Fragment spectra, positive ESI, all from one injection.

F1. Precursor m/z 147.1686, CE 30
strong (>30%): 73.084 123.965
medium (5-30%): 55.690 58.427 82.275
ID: Ion formula C7H20N3+; adduct and structure open. The selected precursor is its M+1 isotope peak. The spectrum may be mixed. Retention 12.5 min.

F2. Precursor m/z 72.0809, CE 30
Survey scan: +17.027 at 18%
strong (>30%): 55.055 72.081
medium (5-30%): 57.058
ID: Ion formula C4H10N+; adduct and structure open. Possibly formed in the source. Retention 12.6 min.
Fragment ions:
  72.081 = C4H10N+ (precursor)
  55.055 = C4H7+ (loss of NH3)

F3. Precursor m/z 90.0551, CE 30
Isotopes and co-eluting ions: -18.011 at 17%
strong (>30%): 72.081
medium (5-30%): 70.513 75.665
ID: Ion formula C3H8NO2+; adduct and structure open. This scan alone may not settle the call. Much of the strong signal is not assigned to this ion. Retention 12.6 min.

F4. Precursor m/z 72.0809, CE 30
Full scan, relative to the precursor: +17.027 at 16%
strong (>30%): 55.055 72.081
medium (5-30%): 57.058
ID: Ion formula C4H10N+; adduct and structure open. Possibly formed in the source. Retention 12.6 min.
Fragment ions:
  72.081 = C4H10N+ (precursor)
  55.055 = C4H7+ (loss of NH3)

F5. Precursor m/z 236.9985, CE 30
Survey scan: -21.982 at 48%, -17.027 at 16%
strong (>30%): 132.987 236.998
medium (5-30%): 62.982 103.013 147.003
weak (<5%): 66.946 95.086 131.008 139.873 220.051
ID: Reads as inorganic or metal-containing ion. Retention 12.7 min.

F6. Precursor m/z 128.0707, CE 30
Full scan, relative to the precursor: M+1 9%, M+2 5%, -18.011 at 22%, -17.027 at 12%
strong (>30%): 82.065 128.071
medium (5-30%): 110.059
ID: Ion formula C6H10NO2+; adduct and structure open. This scan alone may not settle the call. Retention 12.7 min.
Fragment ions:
  128.071 = C6H10NO2+ (precursor)
  110.059 = C6H8NO+ (loss of H2O)
  82.065 = C5H8N+ (loss of CH2O2)

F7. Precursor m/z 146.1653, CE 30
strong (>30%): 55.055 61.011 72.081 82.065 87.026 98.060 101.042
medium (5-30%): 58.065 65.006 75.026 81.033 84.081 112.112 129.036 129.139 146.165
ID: Tentatively spermidine, NCCCCNCCCN (C7H19N3, [M+H]+). Much of the strong signal is not assigned to this ion. The spectrum may be mixed. Retention 12.7 min.

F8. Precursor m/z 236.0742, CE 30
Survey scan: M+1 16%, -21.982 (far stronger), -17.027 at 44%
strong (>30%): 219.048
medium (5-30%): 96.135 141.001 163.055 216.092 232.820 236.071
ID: Ion formula probably C12H14NO2S+. Retention 12.7 min.
Fragment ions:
  236.071 = C12H14NO2S+ (precursor)
  219.048 = C12H11O2S+ (loss of NH3)
  141.001 = C6H5O2S+ (loss of C6H9N)

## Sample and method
Sample origin: Arabidopsis thaliana
Acquired on: Thermo Q Exactive HF hybrid Orbitrap
Material: plant tissue
Method: HILIC amide, positive mode
Data set: Arabidopsis Nit1 knockout metabolomics
